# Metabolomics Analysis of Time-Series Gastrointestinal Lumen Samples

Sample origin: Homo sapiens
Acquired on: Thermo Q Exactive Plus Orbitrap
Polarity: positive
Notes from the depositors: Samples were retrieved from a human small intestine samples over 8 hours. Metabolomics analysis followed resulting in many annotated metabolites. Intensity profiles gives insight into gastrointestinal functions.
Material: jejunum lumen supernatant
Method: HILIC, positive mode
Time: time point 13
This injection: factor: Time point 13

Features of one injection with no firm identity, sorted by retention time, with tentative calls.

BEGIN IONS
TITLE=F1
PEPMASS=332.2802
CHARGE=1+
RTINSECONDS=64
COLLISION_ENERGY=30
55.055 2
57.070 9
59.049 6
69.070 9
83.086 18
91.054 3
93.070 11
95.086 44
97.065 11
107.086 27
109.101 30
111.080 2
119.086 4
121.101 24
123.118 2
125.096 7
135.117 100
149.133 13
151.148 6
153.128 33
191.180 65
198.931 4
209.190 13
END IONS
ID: Ion C18H38NO4+, likely [M+NH4]+ of C18H34O4; structure open.
Peak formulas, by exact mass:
- 153.128 = C10H17O+
- 151.148 = C11H19+
- 149.133 = C11H17+
- 135.117 = C10H15+
- 125.096 = C8H13O+
- 121.101 = C9H13+
- 109.101 = C8H13+
- 107.086 = C8H11+
- 97.065 = C6H9O+
- 95.086 = C7H11+
- 93.070 = C7H9+
- 83.086 = C6H11+
- 69.070 = C5H9+
- 59.049 = C3H7O+
- 57.070 = C4H9+
Candidates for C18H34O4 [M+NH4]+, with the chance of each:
- CC(C)CC(C)(C#CC(C)(CC(C)C)OCCO)OCCO (0.29)
- other (0.71)

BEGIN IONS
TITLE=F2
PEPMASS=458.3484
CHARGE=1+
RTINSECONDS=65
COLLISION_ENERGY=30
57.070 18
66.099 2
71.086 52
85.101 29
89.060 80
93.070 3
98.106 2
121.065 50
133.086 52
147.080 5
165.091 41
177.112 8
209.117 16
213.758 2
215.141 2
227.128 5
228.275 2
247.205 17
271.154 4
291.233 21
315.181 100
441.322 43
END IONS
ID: [M+NH4]+ of C25H44O6; a weak lead is CCCCCCC(C)(C)c1ccc(OCCOCCOCCOCCOCCO)cc1 or something close to it. Class: Benzene and substituted derivatives.
Peak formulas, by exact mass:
- 441.322 = C25H45O6+ (NH3 lost)
- 315.181 = C16H27O6+
- 247.205 = C17H27O+
- 227.128 = C12H19O4+
- 209.117 = C12H17O3+
- 165.091 = C10H13O2+
- 147.080 = C10H11O+
- 121.065 = C8H9O+
- 85.101 = C6H13+
- 71.086 = C5H11+
- 57.070 = C4H9+
Candidates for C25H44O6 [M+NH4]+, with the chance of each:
- CCCCCCC(C)(C)c1ccc(OCCOCCOCCOCCOCCO)cc1 (0.40)
- CCCCCCCCCc1ccc(OCCOCCOCCOCCOCCO)cc1 (0.12)
- CCC(C)CCC(CC)c1ccc(OCCOCCOCCOCCOCCO)cc1 (0.03)
- other (0.45)

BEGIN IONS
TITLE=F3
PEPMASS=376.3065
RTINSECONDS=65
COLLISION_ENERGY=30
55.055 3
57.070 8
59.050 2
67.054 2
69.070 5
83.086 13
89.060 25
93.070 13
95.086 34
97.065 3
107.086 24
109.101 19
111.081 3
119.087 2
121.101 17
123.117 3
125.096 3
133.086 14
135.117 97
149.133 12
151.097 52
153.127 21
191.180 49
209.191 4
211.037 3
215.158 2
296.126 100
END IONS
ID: Ion C20H42NO5+, likely [M+NH4]+ of C20H38O5; structure open.
Peak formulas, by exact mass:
- 191.180 = C14H23+
- 153.127 = C10H17O+
- 151.097 = C6H15O4+
- 149.133 = C11H17+
- 135.117 = C10H15+
- 121.101 = C9H13+
- 109.101 = C8H13+
- 107.086 = C8H11+
- 95.086 = C7H11+
- 93.070 = C7H9+
- 83.086 = C6H11+
- 69.070 = C5H9+
- 57.070 = C4H9+

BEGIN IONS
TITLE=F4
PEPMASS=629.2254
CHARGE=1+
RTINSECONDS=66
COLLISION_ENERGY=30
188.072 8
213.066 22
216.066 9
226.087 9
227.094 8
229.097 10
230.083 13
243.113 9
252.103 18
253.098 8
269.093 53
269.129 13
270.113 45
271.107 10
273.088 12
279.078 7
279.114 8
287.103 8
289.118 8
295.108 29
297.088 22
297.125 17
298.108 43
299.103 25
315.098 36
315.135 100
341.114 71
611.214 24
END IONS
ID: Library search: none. Candidate ion formulas, none certain: C33H33N4O9+, score 0.26; C30H39ClN2NaO9+, score 0.15. Losses from the precursor: H2O to 611.214.

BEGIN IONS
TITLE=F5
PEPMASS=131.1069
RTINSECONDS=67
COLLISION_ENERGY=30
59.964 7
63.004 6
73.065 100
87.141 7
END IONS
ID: Ion C7H15O2+, likely [M+H]+ of C7H14O2; structure open.
Peak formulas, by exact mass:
- 73.065 = C4H9O+ (C3H6O lost)
Candidates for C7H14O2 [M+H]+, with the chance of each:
- 3-methoxypropoxycyclopropane, COCCCOC1CC1 (0.06)
- 4-methoxy-4-methylpentan-2-one, COC(C)(C)CC(C)=O (0.05)
- other (0.89)

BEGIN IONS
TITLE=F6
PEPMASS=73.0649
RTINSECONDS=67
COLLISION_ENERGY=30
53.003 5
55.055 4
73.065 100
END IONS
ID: Ion formula C4H9O+; adduct and structure open. May be an in-source fragment.

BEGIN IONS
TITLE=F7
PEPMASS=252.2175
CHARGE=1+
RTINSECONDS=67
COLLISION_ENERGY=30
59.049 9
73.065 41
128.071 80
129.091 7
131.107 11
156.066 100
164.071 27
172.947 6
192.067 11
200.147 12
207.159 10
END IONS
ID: Best ion formula, uncertain: C12H30NO4+. A better scan would help confirm this.

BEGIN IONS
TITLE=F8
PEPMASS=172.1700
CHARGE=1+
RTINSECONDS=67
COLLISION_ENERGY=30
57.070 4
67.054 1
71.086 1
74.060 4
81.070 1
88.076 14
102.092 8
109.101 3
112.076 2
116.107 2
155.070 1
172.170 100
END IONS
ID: Likely Decanamide, CCCCCCCCCC(N)=O (C10H21NO, [M+H]+). Class: Fatty Acyls.
Peak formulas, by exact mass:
- 172.170 = C10H22NO+ (precursor)
- 116.107 = C6H14NO+ (C4H8 lost)
- 109.101 = C8H13+ (C2H9NO lost)
- 102.092 = C5H12NO+ (C5H10 lost)
- 88.076 = C4H10NO+ (C6H12 lost)
- 81.070 = C6H9+ (C4H13NO lost)
- 74.060 = C3H8NO+ (C7H14 lost)
- 71.086 = C5H11+
- 67.054 = C5H7+
- 57.070 = C4H9+
Candidates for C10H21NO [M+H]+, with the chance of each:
- Decanamide, CCCCCCCCCC(N)=O (0.72)
- other (0.28)

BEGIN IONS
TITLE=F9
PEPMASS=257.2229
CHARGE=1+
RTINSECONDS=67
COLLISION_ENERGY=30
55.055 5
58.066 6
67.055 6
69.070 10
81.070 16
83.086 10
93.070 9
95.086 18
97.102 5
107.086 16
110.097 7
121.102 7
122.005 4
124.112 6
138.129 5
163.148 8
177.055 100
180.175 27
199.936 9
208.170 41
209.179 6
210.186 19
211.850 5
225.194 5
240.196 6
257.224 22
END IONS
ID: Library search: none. No confident formula. By mass alone: 124.112 C8H14N+, 121.102 C9H13+, 110.097 C7H12N+, 107.086 C8H11+, 95.086 C7H11+, 93.070 C7H9+, 83.086 C6H11+, 81.070 C6H9+, 69.070 C5H9+, 67.055 C5H7+, 58.066 C3H8N+.

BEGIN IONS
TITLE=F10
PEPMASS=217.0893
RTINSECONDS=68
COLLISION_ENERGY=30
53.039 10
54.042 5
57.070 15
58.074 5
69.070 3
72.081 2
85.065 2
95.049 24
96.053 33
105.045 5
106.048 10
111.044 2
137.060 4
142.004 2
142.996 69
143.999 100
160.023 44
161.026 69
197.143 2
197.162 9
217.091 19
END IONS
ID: Reads as magnesium adduct ion (MgC4H16N3O4Na+).

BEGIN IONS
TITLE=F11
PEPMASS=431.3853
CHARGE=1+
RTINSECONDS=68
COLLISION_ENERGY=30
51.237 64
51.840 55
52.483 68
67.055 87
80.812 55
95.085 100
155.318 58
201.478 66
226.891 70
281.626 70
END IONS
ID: Best ion formula, uncertain: C24H51N2O4+. A better scan would help confirm this. Much of the strong signal is not assigned to this ion.

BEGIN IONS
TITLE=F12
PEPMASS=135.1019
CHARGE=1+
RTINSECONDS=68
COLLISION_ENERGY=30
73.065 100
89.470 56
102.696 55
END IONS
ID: Ion formula C6H15O3+; adduct and structure open. A better scan would help confirm this. Much of the strong signal is not assigned to this ion.

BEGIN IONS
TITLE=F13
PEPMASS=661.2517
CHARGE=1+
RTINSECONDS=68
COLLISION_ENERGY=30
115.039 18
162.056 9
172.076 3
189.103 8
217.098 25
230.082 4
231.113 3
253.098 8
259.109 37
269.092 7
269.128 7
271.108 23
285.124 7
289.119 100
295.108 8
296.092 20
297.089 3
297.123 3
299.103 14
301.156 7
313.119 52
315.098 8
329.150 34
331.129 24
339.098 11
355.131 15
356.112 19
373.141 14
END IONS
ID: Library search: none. Candidate ion formulas, none certain: C34H37N4O10+, score 0.13. By mass alone: 115.039 C5H7O3+.

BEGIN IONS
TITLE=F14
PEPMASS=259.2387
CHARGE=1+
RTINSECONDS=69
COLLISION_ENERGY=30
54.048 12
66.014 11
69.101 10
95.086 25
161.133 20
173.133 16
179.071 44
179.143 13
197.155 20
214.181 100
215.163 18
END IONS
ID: Best ion formula, uncertain: C14H31N2O2+.

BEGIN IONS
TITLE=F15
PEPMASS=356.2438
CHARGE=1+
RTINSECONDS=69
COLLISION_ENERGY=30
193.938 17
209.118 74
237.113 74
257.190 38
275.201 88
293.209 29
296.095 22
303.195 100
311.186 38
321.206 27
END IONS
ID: Best ion formula, uncertain: C19H34NO5+.
Peak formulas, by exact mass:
- 321.206 = C19H29O4+ (H2O + NH3 lost)
- 311.186 = C17H27O5+ (C2H7N lost)
- 275.201 = C18H27O2+ (CH7NO3 lost)
- 257.190 = C18H25O+ (CH9NO4 lost)
- 209.118 = C12H17O3+

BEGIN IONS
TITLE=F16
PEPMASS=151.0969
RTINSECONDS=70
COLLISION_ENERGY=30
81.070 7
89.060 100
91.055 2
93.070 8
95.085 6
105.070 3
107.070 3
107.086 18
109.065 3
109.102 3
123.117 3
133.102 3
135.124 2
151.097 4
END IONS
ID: Likely Triethylene glycol, OCCOCCOCCO (C6H14O4, [M+H]+).
Peak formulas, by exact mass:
- 151.097 = C6H15O4+ (precursor)
- 89.060 = C4H9O2+ (C2H6O2 lost)
Candidates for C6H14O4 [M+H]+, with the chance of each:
- Triethylene glycol, OCCOCCOCCO (0.78)
- other (0.22)

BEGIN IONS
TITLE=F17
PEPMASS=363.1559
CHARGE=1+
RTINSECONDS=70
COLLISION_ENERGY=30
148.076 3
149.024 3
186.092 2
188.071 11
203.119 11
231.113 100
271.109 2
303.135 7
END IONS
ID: Ion C18H23N2O6+, likely [M+H]+ of C18H22N2O6; structure open.
Peak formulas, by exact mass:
- 303.135 = C16H19N2O4+ (C2H4O2 lost)
- 231.113 = C13H15N2O2+
- 203.119 = C12H15N2O+
- 188.071 = C11H10NO2+

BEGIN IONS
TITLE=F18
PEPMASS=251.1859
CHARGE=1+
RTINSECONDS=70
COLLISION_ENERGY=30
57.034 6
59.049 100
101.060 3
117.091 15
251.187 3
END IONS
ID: Tentatively Tetrapropylene glycol, CC(O)COC(C)COC(C)COC(C)CO (C12H26O5, [M+H]+). Class: Organooxygen compounds.
Peak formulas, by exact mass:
- 251.187 = C12H27O5+ (precursor)
- 117.091 = C6H13O2+
- 59.049 = C3H7O+
- 57.034 = C3H5O+
Candidates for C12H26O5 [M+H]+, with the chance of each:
- Tetrapropylene glycol, CC(O)COC(C)COC(C)COC(C)CO (0.53)
- CC(O)COCC(C)OC(C)COCC(C)O (0.07)
- 1-[2-[2-(2-hydroxypropoxy)propoxy]propoxy]propan-2-ol, CC(O)COCC(C)OCC(C)OCC(C)O (0.06)
- 3-[3-[3-(3-hydroxypropoxy)propoxy]propoxy]propan-1-ol, OCCCOCCCOCCCOCCCO (0.04)
- other (0.30)

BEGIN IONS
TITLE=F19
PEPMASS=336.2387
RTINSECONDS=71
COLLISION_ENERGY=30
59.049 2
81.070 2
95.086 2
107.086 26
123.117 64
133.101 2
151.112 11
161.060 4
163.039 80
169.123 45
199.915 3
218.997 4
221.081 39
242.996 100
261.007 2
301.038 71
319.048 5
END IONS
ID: Best ion formula, uncertain: C16H34NO6+. This spectrum alone may not be enough to confirm it. The spectrum may be mixed.
